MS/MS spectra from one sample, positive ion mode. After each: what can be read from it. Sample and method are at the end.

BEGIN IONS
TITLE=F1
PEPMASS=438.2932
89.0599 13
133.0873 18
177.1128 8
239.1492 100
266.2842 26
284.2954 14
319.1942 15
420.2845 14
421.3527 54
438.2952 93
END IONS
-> Mass differences fit H2O to 420.2845. Low-mass fragments fit 89.0599 C4H9O2+. Retention time: 1.9 min.

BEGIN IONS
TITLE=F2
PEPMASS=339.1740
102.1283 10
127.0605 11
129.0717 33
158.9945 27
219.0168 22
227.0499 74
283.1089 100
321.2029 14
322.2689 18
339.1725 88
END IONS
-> Low-mass fragments fit 102.1283 C6H16N+. Retention time: 1.0 min.

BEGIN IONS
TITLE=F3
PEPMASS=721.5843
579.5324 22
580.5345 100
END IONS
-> Ion formula probably C39H82N2O7P+. This ion alone may not settle the call. Retention time: 7.2 min.

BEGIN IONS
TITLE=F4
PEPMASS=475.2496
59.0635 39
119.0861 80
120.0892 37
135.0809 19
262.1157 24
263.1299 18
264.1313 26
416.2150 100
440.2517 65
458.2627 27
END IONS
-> Low-mass fragments fit 135.0809 C9H11O+, 119.0861 C9H11+. Retention time: 0.8 min.

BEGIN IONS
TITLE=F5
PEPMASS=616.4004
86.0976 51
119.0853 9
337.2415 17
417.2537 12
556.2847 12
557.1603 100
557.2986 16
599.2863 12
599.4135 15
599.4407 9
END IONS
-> Low-mass fragments fit 119.0853 C9H11+. Retention time: 2.1 min.

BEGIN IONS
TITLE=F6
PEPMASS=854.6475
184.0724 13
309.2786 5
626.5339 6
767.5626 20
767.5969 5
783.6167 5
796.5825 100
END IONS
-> Ion formula probably C52H88NO8+. This ion alone may not settle the call. Retention time: 6.5 min.
Peaks:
- m/z 796.5825 C49H80O8+•
- m/z 783.6167 C49H83O7+ (C3H5NO lost)
- m/z 626.5339 C37H72NO6+
- m/z 309.2786 C20H37O2+
- m/z 184.0724 C9H12O4+•

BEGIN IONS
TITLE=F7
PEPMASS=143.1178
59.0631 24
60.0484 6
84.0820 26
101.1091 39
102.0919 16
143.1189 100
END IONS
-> Ion formula probably C7H15N2O+. This ion alone may not settle the call. Retention time: 5.0 min.

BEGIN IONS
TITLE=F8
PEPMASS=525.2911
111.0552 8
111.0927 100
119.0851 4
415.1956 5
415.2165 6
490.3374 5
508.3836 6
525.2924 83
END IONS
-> Low-mass fragments fit 111.0927 C6H11N2+, 111.0552 C5H7N2O+. Retention time: 0.6 min.

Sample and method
Sample origin: Homo sapiens
Study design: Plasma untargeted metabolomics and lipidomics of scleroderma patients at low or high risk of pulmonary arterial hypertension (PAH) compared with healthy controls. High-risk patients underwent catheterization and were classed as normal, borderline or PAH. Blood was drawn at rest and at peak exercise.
Run details: treatment: peak exercise; material: plasma; clinical group: scleroderma, high risk, normal pulmonary pressures; method: reversed-phase LC-MS, positive mode, QTOF
Title: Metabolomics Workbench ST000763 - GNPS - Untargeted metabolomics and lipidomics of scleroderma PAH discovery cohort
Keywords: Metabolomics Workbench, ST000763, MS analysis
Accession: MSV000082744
